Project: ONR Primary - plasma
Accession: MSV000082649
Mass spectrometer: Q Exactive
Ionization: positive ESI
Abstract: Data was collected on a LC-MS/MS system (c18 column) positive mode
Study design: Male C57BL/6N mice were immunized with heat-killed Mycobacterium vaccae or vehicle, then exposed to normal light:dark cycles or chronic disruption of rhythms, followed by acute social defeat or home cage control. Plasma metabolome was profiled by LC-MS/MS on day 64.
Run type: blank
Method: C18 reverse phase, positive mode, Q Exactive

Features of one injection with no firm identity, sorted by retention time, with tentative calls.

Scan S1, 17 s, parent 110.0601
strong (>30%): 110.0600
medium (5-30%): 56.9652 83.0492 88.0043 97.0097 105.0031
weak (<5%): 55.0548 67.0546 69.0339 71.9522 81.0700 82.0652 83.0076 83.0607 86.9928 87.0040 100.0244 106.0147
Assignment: Ion formula probably C6H8NO+.

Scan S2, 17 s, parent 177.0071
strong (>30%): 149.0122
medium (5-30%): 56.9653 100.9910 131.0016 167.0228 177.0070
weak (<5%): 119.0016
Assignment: Likely calcium adduct ion: CaC4H9O5+.

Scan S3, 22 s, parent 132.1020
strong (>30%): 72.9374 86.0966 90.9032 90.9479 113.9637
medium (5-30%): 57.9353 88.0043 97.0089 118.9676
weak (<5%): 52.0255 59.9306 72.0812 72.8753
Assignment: Ion C6H14NO2+, likely [M+H]+ of C6H13NO2; structure open. Some main peaks are unassigned, so the spectrum may be mixed.

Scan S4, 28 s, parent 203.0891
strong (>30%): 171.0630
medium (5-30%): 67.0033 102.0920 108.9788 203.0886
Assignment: Ion formula probably C7H16NaO5+.
Annotated peaks: 67.0033: H3O4+; 171.0630: C6H12NaO4+; 203.0886: C7H16NaO5+ (precursor)

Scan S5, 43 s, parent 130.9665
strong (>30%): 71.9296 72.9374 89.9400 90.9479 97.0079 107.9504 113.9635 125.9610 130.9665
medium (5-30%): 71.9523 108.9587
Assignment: Likely inorganic or metal-containing ion.

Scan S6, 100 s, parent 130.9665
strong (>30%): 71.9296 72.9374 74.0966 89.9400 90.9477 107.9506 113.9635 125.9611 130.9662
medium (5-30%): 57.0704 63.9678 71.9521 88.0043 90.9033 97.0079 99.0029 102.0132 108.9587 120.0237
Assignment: Likely iron adduct ion: FeC2H5NO2+.

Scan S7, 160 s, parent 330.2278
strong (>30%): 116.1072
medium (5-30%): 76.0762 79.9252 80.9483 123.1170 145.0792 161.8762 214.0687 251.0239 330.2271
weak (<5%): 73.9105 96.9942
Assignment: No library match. Ranked ion formulas (unconfirmed): C17H32NO5+ (48% of fragment height). If right, neutral C17H31NO5, [M+H]+. Under C17H32NO5+: assigned ions: 123.1170 C9H15+, 116.1072 C6H14NO+, 76.0762 C3H10NO+.

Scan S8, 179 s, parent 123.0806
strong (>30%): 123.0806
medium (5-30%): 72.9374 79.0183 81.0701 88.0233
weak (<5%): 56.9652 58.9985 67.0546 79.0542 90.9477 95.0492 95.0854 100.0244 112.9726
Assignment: Ion C8H11O+, likely [M+H]+ of C8H10O; structure open.

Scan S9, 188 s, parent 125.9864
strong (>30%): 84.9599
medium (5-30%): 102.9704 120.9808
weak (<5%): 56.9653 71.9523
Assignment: Likely calcium adduct ion: CaC3H4NO2+.

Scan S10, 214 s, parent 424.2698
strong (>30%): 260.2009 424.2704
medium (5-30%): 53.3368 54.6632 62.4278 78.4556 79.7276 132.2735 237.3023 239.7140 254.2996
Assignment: Ion formula probably C23H38NO6+. A better scan would help confirm this.
Annotated peaks: 260.2009: C17H26NO+; 424.2704: C23H38NO6+ (precursor)
Ranked candidates for C23H37NO6 [M+H]+: CC(CCCNc1ccc(C(=O)OCC2OCC(O)C(O)C2O)cc1)CC(C)(C)C 10%; other 90%

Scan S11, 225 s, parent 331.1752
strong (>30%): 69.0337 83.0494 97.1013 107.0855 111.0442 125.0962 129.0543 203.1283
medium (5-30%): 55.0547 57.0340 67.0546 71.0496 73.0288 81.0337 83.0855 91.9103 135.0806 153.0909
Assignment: Ion C16H27O7+, likely [M+H]+ of C16H26O7; structure open.
Annotated peaks: 55.0547: C4H7+; 57.0340: C3H5O+; 67.0546: C5H7+; 69.0337: C4H5O+; 71.0496: C4H7O+; 73.0288: C3H5O2+; 81.0337: C5H5O+; 83.0494: C5H7O+; 83.0855: C6H11+; 97.1013: C7H13+; 107.0855: C8H11+; 111.0442: C6H7O2+; 125.0962: C8H13O+; 129.0543: C6H9O3+; 135.0806: C9H11O+; 153.0909: C9H13O2+; 203.1283: C10H19O4+
Ranked candidates for C16H26O7 [M+H]+: COC(=O)CCCCCCCC(=O)OC1COC2C(O)COC12 (in silico) 19%; other 81%

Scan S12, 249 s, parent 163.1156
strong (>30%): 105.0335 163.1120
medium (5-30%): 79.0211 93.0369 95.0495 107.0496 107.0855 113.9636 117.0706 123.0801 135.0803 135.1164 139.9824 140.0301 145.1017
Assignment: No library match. No confident formula.

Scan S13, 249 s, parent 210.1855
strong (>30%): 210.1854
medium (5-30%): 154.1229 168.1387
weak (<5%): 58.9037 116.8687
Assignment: Ion C13H24NO+, likely [M+H]+ of C13H23NO; structure open.
Annotated peaks: 154.1229: C9H16NO+; 168.1387: C10H18NO+; 210.1854: C13H24NO+ (precursor)
Ranked candidates for C13H23NO [M+H]+: SW-B, CCCCC(C)C=C(C)C=C(C)C(N)=O 12%; N-propan-2-yldeca-2,4-dienamide, CCCCCC=CC=CC(=O)NC(C)C 5%; other 83%

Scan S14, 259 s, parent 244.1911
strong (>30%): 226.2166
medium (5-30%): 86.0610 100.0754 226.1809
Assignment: Ion C13H26NO3+, likely [M+H]+ of C13H25NO3; structure open.

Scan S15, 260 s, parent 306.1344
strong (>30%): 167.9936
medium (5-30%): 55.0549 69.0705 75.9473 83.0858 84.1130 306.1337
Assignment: Ion formula probably C17H24NS2+.
Annotated peaks: 55.0549: C4H7+; 69.0705: C5H9+; 83.0858: C6H11+; 167.9936: C7H6NS2+; 306.1337: C17H24NS2+ (precursor)

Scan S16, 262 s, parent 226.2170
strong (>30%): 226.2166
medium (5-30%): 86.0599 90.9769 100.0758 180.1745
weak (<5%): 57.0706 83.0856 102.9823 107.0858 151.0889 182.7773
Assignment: Ion formula probably C14H28NO+.
Annotated peaks: 57.0706: C4H9+; 83.0856: C6H11+; 86.0599: C4H8NO+; 100.0758: C5H10NO+; 107.0858: C8H11+; 180.1745: C12H22N+; 226.2166: C14H28NO+ (precursor)
